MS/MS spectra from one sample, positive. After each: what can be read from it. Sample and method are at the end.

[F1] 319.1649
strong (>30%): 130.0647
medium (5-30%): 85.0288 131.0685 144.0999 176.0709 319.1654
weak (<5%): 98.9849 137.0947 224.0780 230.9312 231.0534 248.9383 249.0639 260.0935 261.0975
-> Low-mass fragments fit 130.0647 C9H8N+, 85.0288 C4H5O2+. Often a marker: 130.0647 (indole methylene); isomers are possible. It comes off at 174 s.

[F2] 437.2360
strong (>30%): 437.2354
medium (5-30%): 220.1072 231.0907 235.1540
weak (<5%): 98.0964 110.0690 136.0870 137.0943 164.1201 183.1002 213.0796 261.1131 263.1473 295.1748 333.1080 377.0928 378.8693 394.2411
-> Low-mass fragments fit 136.0870 C7H10N3+, 98.0964 C6H12N+. It comes off at 180 s.

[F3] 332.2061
strong (>30%): 85.0292 [C4H5O2+] 149.0592 [C9H9O2+]
medium (5-30%): 97.1024 105.0336 [C7H5O+] 109.1012 [C8H13+] 125.0951 [C8H13O+] 150.0617 158.0609 158.0991 158.9283 171.1013 [C9H15O3+] 175.0851 214.9174 227.1264 232.9287 245.0066 250.9376 332.2033 [precursor]
-> Ion formula probably C16H30NO6+. A better scan would help confirm this. Confidence 0.78. It comes off at 183 s.

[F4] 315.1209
strong (>30%): 149.0594 [C9H9O2+ (*CCOC(=O)c1ccccc1)]
medium (5-30%): 85.0277 [C4H5O2+] 91.0537 [C7H7+] 105.0326 [C7H5O+ benzoyl] 127.1116 144.0963 150.0613 152.9713 155.1059 159.0189 188.0701 195.0683 211.0613 229.0653 [C17H9O+ (CH10O4 lost)] 231.0598 247.0849 273.0692 291.0765
-> [M+H]+ of C18H18O5, probably Diethylene glycol dibenzoate, O=C(OCCOCCOC(=O)c1ccccc1)c1ccccc1. A better scan would help confirm this. Confidence 0.87. It comes off at 185 s.
Possible structures for C18H18O5 [M+H]+ (probability): Diethylene glycol dibenzoate, O=C(OCCOCCOC(=O)c1ccccc1)c1ccccc1: 0.87; not listed: 0.13

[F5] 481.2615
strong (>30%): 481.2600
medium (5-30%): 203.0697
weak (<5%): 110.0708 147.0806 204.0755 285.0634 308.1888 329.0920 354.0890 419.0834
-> Ion formula probably C25H38NO8+. What was isolated is the M+1 isotope of that ion. It comes off at 188 s.

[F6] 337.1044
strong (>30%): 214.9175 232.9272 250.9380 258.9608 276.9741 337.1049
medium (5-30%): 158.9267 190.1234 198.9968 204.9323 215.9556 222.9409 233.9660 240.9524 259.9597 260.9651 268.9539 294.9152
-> Ion formula probably C18H18NaO5+. This ion alone may not settle the call. Some main peaks are unassigned, so the spectrum may be mixed. It comes off at 191 s.

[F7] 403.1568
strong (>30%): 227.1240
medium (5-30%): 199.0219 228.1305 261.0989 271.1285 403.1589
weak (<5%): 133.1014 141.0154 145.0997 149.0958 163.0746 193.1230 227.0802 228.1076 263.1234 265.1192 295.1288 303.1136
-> Ion formula probably C16H28NaO10+. A better scan would help confirm this. It comes off at 194 s.

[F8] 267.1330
strong (>30%): 134.0961 [C9H12N+]
medium (5-30%): 84.9594 98.9860 120.0803 [C8H10N+] 135.0990 144.9913 161.1067 [C10H13N2+] 162.0910 [C10H12NO+] 163.0019 197.1272 [C10H17N2O2+ (C3H2O2 lost)]
weak (<5%): 84.0809 116.9950 130.0848 135.0061 181.0138
-> C13H19N2O4+; most likely C13H18N2O4 as [M+H]+. No structure assigned. Class: Carboxylic acids and derivatives. A better scan would help confirm this. Confidence 0.81. It comes off at 196 s.
Possible structures for C13H18N2O4 [M+H]+ (probability): CC(=O)NC(CCCCn1cccc1C=O)C(=O)O (in silico): 0.16; not listed: 0.84

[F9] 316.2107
strong (>30%): 95.0862 [C7H11+] 105.0343 149.0591 [C9H9O2+]
medium (5-30%): 85.0298 98.9846 113.0952 [C7H13O+] 130.0660 135.0121 144.0998 150.0620 206.0477 213.0794 214.0158 232.0289 248.9372 250.0366 268.0515 316.2118 [precursor]
-> Ion formula probably C16H30NO5+. A better scan would help confirm this. Confidence 0.85. It comes off at 203 s.

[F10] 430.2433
strong (>30%): 159.0653 [C7H11O4+] 216.1223 [C10H18NO4+]
medium (5-30%): 115.0380 [C5H7O3+] 123.1163 [C9H15+] 217.1268 242.1350 253.1412 430.2425 [precursor]
weak (<5%): 81.0713 84.0837 99.0449 160.0641 206.0438 250.0360 257.1337 268.0454 291.0932 361.9894
-> C21H36NO8+; most likely C21H35NO8 as [M+H]+. No structure assigned. A better scan would help confirm this. Confidence 0.74. It comes off at 204 s.
Possible structures for C21H35NO8 [M+H]+ (probability): COC(=O)CCC(=O)OCCN1C(C)(C)CC(OC(=O)CCC(=O)OC)CC1(C)C: 0.25; CC1(C)CC(OC(=O)CCCC(=O)O)CC(C)(C)N1CCOC(=O)CCCC(=O)O (in silico): 0.05; not listed: 0.70

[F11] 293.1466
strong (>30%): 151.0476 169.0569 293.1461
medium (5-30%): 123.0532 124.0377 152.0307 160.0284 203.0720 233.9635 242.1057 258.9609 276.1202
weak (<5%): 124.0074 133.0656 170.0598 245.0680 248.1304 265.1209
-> Composition C13H22N2NaO4+; not identified further. A better scan would help confirm this. It comes off at 209 s.

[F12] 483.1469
strong (>30%): 293.1467 305.1001 [C14H18NaO6+] 307.1151 [C14H20NaO6+] 483.1461 [precursor]
medium (5-30%): 137.0588 [C8H9O2+] 151.0795 233.1142 [C12H18NaO3+] 283.1311 [C16H20NaO3+] 289.1048 [C14H18NaO5+] 294.1458 306.1044 308.1201 313.1323 403.1336 481.1316
weak (<5%): 141.0171 [C6H5O4+] 283.0982 327.1210
-> Ion formula probably C20H28NaO12+. Confidence 0.70. It comes off at 211 s.

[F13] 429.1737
strong (>30%): 253.1406 [C12H22NaO4+]
medium (5-30%): 254.1441 429.1724 [precursor]
weak (<5%): 191.1061 287.1147
-> C18H30NaO10+; most likely C18H30O10 as [M+Na]+. No structure assigned. A better scan would help confirm this. Confidence 0.80. It comes off at 215 s.

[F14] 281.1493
strong (>30%): 134.0961 [C9H12N+] 148.1115 [C10H14N+]
medium (5-30%): 84.0800 [C5H10N+] 120.0816 [C8H10N+] 130.0874 135.0974 175.1229 [C11H15N2+] 176.1063 [C11H14NO+] 197.0778 197.1275 [C10H17N2O2+ (C4H4O2 lost)] 211.1428 [C11H19N2O2+ (C3H2O2 lost)] 239.1380 [C12H19N2O3+ (C2H2O lost)]
weak (<5%): 81.0709 90.9769 119.0830 177.1080 197.0136 253.1537 [C13H21N2O3+ (CO lost)]
-> C14H21N2O4+; most likely C14H20N2O4 as [M+H]+. No structure assigned. Confidence 0.82. It comes off at 216 s.
Possible structures for C14H20N2O4 [M+H]+ (probability): CC(=O)NC(CCCCn1c(C)ccc1C=O)C(=O)O (in silico): 0.17; not listed: 0.83

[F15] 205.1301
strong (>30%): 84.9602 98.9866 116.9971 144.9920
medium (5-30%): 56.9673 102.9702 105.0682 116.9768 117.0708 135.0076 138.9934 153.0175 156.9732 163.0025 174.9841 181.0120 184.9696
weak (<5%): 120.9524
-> Reads as inorganic or metal-containing ion. A better scan would help confirm this. Confidence 0.78. It comes off at 219 s.

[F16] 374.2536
strong (>30%): 135.1163 [C10H15+] 149.0587 [C9H9O2+] 153.1263 [C10H17O+] 374.2531 [precursor]
medium (5-30%): 69.0720 85.0291 [C4H5O2+] 93.0690 [C7H9+] 95.0849 [C7H11+] 97.0662 107.0850 [C8H11+] 109.0998 111.1179 127.1103 144.1014 [C7H14NO2+] 150.0651 171.1362 297.1649 372.2353
-> A weak lead: CAR 12:1;O2, C19H35NO6, [M+H]+. A better scan would help confirm this. Confidence 0.59. It comes off at 224 s.

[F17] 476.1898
strong (>30%): 300.1572 [C16H23NNaO3+]
medium (5-30%): 301.1598 476.1886 [precursor]
weak (<5%): 180.0998 259.0975 269.1041 277.1053 [C13H18NaO5+] 287.1137 297.1655 298.1532 473.2614
-> C22H31NNaO9+; most likely C22H31NO9 as [M+Na]+. No structure assigned. This ion alone may not settle the call. Confidence 0.86. It comes off at 229 s.

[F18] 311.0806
strong (>30%): 108.0440 [C6H6NO+] 156.0108 [C6H6NO2S+ (*S(=O)(=O)c1ccc(N)cc1)] 156.0763 [C6H10N3O2+ (*Nc1cc(OC)nc(OC)n1)]
medium (5-30%): 92.0496 [C6H6N+ (*c1ccc(N)cc1)] 154.0605 [C6H8N3O2+ (*Nc1cc(OC)nc(OC)n1)] 155.0677 157.0790 173.0577 218.0227 [C6H8N3O4S+ (*S(=O)(=O)Nc1cc(OC)nc(OC)n1)] 245.1021 [C12H13N4O2+ (H2O2S lost)] 311.0801 [precursor]
weak (<5%): 93.0544 110.0594 125.0580 127.0494 141.0527 157.0137 230.0789
-> [M+H]+ of C12H14N4O4S, probably Sulfadimethoxine, COc1cc(NS(=O)(=O)c2ccc(N)cc2)nc(OC)n1. Confidence 0.79. It comes off at 230 s.
Possible structures for C12H14N4O4S [M+H]+ (probability): Sulfadimethoxine, COc1cc(NS(=O)(=O)c2ccc(N)cc2)nc(OC)n1: 0.79; sulphamoprine, COc1cc(OC)nc(NS(=O)(=O)c2ccc(N)cc2)n1: 0.09; Sulfadoxine, COc1ncnc(NS(=O)(=O)c2ccc(N)cc2)c1OC: 0.05; not listed: 0.07

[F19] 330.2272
strong (>30%): 109.1009 [C8H13+] 127.1115 [C8H15O+] 330.2268 [precursor]
medium (5-30%): 67.0554 85.0288 [C4H5O2+] 110.1035 144.1016 [C7H14NO2+] 149.0590 [C9H9O2+] 271.1558
weak (<5%): 81.0688 83.0857 105.0336 128.1151 145.0477
-> C17H32NO5+; most likely C17H31NO5 as [M+H]+. No structure assigned. Confidence 0.88. It comes off at 230 s.

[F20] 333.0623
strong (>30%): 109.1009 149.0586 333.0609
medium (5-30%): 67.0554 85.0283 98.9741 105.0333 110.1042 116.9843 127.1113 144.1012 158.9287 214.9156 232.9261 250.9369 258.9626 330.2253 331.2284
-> Reads as inorganic or metal-containing ion. A better scan would help confirm this. Confidence 0.78. It comes off at 232 s.

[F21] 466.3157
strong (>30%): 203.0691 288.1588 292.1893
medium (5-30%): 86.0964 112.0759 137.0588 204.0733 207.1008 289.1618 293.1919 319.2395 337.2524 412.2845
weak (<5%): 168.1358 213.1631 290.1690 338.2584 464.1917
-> Ion formula probably C26H44NO6+. A better scan would help confirm this. It comes off at 237 s.

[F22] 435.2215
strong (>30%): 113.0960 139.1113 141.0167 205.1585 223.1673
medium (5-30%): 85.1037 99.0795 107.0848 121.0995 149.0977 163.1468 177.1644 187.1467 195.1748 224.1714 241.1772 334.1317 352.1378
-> Low-mass fragments fit 139.1113 C9H15O+, 113.0960 C7H13O+, 107.0848 C8H11+. It comes off at 240 s.

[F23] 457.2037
strong (>30%): 281.1719 [C14H26NaO4+]
medium (5-30%): 279.1560 [C14H24NaO4+] 282.1750 457.2042 [precursor]
weak (<5%): 279.1947 284.1624 299.1679 301.1609 318.1087 334.1305 352.1441 414.0846
-> C20H34NaO10+; most likely C20H34O10 as [M+Na]+. No structure assigned. This ion alone may not settle the call. Confidence 0.89. It comes off at 241 s.

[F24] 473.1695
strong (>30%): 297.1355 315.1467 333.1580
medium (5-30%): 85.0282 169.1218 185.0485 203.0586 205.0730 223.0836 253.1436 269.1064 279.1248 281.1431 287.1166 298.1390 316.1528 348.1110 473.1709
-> Low-mass fragments fit 169.1218 C10H17O2+, 85.0282 C4H5O2+. It comes off at 242 s.

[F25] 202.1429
strong (>30%): 114.1275 [C7H16N+ (C3H4O3 lost)]
medium (5-30%): 84.9582 98.9866 102.9706 115.0548 115.1306 116.9988 132.9673 144.9920 163.0047 176.9815 184.9692
weak (<5%): 140.9602 150.9798 158.9726 174.9830 194.9911
-> [M+H]+ of C10H19NO3, probably N-Acetylaminooctanoic acid, CCCCCCC(NC(C)=O)C(=O)O. Confidence 0.73. It comes off at 248 s.
Possible structures for C10H19NO3 [M+H]+ (probability): N-Acetylaminooctanoic acid, CCCCCCC(NC(C)=O)C(=O)O: 0.73; not listed: 0.27

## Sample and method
Species: Homo sapiens
Instrument: impact
Study design: Untargeted LC-MS/MS metabolomics of human urine and stool samples from people with type 1 diabetes and non-diabetic controls, with normal or overweight status. The design supports comparing disease groups and body-weight groups.
Preparation in this study: C18 reversed-phase UHPLC on a Bruker Maxis Impact, positive polarity LC-MS/MS. Solvent blanks, standard mixes and swab blanks run alongside samples.
Clinical group: non-type 1 diabetes
Material: Urine
Method: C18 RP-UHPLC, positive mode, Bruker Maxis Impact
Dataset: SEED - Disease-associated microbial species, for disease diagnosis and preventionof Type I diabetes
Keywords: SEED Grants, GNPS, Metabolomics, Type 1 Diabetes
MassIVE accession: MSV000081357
